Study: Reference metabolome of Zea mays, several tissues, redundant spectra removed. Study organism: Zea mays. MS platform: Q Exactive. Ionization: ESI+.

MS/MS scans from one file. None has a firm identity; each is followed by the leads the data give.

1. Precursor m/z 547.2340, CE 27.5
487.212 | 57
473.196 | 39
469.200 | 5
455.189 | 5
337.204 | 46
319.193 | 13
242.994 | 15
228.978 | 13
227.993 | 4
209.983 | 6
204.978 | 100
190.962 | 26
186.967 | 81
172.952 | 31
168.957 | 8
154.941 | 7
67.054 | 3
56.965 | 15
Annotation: Formula candidates: C27H40NaO8S+ (score 0.17, explains 87%). Losses from the precursor: C2H4O2 to 487.212.

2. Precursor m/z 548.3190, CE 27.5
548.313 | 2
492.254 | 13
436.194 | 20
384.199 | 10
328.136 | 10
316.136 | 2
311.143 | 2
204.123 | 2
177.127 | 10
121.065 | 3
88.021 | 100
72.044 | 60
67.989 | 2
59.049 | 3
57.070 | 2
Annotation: Ion formula probably C34H46NO3S+.

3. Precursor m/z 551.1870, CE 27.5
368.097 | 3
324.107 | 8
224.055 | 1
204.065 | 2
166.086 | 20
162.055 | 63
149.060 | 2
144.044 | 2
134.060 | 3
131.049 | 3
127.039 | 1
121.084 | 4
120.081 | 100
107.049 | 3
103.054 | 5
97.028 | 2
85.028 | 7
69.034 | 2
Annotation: Formula candidates: C25H31N2O12+ (score 0.49, explains 94%). Small ions: 166.086 C9H12NO2+, 120.081 C8H10N+, 103.054 C8H7+, 85.028 C4H5O2+.

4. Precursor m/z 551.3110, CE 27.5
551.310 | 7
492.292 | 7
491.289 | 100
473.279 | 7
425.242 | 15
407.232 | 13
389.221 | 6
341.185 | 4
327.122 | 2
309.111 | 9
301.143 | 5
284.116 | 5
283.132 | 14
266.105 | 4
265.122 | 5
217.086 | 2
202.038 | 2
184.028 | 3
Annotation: Ion formula probably C32H43N2O6+.

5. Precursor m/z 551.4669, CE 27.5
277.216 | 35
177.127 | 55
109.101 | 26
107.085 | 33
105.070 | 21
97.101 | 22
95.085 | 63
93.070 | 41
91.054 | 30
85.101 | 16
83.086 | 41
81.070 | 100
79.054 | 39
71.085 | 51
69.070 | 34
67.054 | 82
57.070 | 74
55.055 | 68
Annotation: Ion formula probably C34H63O5+.

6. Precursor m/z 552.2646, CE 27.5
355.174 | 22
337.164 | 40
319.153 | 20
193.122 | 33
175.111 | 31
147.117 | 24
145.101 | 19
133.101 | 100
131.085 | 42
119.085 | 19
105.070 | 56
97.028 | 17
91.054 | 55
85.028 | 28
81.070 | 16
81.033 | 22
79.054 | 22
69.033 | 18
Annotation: Ion formula probably C24H42NO13+.

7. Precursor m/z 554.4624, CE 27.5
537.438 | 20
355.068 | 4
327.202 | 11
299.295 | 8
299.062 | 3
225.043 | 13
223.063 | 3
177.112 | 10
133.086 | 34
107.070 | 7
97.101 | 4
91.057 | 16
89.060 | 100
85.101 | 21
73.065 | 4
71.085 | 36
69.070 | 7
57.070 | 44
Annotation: Tentatively CCCCCCCCCCCCCCCOCCOCCOCCOCCOCCOCCOCCO or a related isomer (C29H60O8, [M+NH4]+). Likely class: Organooxygen compounds.
Chance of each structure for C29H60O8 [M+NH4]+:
  CCCCCCCCCCCCCCCOCCOCCOCCOCCOCCOCCOCCO: 0.63
  something else: 0.37

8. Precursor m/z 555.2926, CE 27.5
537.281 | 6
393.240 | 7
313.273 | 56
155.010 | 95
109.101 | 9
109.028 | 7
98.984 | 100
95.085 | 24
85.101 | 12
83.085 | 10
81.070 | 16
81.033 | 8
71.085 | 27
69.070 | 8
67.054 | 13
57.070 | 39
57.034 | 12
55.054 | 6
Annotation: Likely the lipid LPI 16:0 (C25H49O12P, [M+H-H2O]+).

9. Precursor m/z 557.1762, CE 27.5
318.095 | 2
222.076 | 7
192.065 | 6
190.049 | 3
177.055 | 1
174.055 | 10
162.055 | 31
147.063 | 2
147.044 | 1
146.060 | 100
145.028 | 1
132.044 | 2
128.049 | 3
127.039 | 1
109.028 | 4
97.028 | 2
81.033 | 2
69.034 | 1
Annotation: Formula candidates: C27H29N2O11+ (score 0.36, explains 94%).

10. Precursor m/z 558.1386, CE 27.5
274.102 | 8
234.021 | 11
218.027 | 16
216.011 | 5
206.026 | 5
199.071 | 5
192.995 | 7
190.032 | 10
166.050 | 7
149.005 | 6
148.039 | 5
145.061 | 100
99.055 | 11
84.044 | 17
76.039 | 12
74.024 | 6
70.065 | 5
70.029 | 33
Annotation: Formula candidates: C22H28N3O12S+ (score 0.57, explains 100%). Top candidate: [M+H]+ of C22H27N3O12S. Small ions: 145.061 C5H9N2O3+, 99.055 C4H7N2O+, 84.044 C4H6NO+, 76.039 C2H6NO2+, 74.024 C2H4NO2+, 70.029 C3H4NO+.

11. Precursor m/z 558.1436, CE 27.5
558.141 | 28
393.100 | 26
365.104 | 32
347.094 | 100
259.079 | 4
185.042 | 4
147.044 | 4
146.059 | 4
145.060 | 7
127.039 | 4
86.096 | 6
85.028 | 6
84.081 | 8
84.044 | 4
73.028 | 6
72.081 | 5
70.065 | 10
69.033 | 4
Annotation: Formula candidates: C21H29NNaO15+ (score 0.21, explains 92%). Small ions: 145.060 C5H9N2O3+, 86.096 C5H12N+, 85.028 C4H5O2+, 84.081 C5H10N+, 73.028 C3H5O2+, 70.065 C4H8N+.

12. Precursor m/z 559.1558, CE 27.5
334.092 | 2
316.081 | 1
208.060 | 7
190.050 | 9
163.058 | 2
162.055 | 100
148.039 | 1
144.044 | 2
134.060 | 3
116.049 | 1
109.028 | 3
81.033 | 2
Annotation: Formula candidates: C26H27N2O12+ (score 0.47, explains 94%).

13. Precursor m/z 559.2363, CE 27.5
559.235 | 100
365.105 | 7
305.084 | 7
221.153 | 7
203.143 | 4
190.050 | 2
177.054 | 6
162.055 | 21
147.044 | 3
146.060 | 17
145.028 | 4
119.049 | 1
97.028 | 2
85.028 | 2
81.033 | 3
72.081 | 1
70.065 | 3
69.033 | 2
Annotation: Small ions: 97.028 C5H5O2+, 85.028 C4H5O2+, 81.033 C5H5O+, 72.081 C4H10N+, 70.065 C4H8N+, 69.033 C4H5O+.

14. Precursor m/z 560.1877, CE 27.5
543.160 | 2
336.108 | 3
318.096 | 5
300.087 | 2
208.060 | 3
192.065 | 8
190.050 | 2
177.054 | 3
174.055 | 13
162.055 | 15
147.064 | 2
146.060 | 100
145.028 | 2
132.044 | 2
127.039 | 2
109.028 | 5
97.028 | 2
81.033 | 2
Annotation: Formula candidates: C26H30N3O11+ (score 0.65, explains 100%); C27H34N3O6S2+ (score 0.09, explains 100%). Top candidate: [M+H]+ of C26H29N3O11.

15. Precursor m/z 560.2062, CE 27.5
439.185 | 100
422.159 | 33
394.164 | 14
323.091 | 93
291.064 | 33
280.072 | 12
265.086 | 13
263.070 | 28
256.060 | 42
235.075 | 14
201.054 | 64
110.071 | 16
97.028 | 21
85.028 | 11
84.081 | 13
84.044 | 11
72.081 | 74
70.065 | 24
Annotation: Formula candidates: C27H34N3O8S+ (score 0.25, explains 100%). Small ions: 110.071 C5H8N3+, 97.028 C5H5O2+, 85.028 C4H5O2+, 84.081 C5H10N+, 84.044 C4H6NO+, 72.081 C4H10N+, 70.065 C4H8N+.

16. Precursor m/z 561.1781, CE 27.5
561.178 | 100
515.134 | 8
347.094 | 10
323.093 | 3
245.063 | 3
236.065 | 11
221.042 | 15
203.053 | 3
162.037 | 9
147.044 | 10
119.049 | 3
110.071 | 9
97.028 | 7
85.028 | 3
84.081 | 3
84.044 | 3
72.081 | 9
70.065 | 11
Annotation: Small ions: 110.071 C5H8N3+, 97.028 C5H5O2+, 85.028 C4H5O2+, 84.081 C5H10N+, 84.044 C4H6NO+, 72.081 C4H10N+, 70.065 C4H8N+.

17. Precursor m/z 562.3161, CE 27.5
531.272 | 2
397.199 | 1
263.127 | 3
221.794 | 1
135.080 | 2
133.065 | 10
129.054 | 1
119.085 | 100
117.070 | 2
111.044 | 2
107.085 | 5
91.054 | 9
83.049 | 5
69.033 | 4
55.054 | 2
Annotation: Formula candidates: C34H44NO6+ (score 0.83, explains 94%). Small ions: 119.085 C9H11+, 107.085 C8H11+, 91.054 C7H7+.

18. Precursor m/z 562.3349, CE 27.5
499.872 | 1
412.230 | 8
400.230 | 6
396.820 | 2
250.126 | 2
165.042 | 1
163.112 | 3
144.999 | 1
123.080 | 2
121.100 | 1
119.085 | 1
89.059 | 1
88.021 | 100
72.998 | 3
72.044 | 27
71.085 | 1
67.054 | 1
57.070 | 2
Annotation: Formula candidates: C35H48NO3S+ (score 0.78, explains 85%). Top candidate: [M+H]+ of C35H47NO3S. Small ions: 72.044 C3H6NO+.

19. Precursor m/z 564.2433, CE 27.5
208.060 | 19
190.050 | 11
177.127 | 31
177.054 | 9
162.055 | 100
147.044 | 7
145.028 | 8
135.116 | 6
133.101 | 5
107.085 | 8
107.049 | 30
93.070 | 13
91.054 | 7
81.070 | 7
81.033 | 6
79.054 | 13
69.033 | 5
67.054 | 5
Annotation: Ion formula probably C28H38NO11+.

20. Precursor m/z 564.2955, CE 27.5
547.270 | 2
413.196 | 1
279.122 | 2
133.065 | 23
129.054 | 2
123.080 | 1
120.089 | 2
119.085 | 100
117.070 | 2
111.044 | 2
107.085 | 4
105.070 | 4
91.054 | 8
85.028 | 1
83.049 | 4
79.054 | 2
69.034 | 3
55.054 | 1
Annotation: Ion formula probably C33H42NO7+.

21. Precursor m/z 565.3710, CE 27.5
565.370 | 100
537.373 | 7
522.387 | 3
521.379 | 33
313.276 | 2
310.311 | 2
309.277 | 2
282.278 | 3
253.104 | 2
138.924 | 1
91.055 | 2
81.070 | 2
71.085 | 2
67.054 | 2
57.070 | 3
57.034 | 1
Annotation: Small ions: 81.070 C6H9+, 71.085 C5H11+, 67.054 C5H7+, 57.070 C4H9+.

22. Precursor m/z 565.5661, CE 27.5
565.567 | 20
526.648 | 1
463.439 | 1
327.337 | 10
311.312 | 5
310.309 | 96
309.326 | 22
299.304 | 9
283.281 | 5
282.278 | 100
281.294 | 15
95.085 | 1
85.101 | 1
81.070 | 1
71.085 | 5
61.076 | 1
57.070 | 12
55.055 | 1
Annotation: Likely N-[2-(hexadecanoylamino)ethyl]octadecanamide, CCCCCCCCCCCCCCCCCC(=O)NCCNC(=O)CCCCCCCCCCCCCCC or a close isomer (C36H72N2O2, [M+H]+). Likely class: Fatty Acyls.
Chance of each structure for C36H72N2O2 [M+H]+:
  N-[2-(hexadecanoylamino)ethyl]octadecanamide, CCCCCCCCCCCCCCCCCC(=O)NCCNC(=O)CCCCCCCCCCCCCCC: 0.73
  something else: 0.27

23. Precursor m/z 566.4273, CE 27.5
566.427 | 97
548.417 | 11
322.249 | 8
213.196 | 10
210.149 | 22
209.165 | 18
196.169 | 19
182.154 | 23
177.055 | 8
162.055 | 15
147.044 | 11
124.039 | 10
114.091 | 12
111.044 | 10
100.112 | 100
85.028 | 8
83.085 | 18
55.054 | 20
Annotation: Ion formula probably C30H56N5O5+. Likely class: Carboxylic acids and derivatives.

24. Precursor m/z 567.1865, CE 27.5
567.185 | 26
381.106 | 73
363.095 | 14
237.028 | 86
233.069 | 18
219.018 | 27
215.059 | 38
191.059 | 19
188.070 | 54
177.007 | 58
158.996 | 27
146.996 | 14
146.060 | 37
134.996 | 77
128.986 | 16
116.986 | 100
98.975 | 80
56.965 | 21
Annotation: Unknown.

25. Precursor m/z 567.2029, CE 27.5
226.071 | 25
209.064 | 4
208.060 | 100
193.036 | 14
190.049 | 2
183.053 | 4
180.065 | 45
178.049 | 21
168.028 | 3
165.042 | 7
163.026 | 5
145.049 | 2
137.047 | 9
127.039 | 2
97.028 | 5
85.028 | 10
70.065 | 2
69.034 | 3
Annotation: C22H35N2O15+; most likely C22H31NO15 as [M+NH4]+. No structure assigned. Likely class: Benzoxazines.
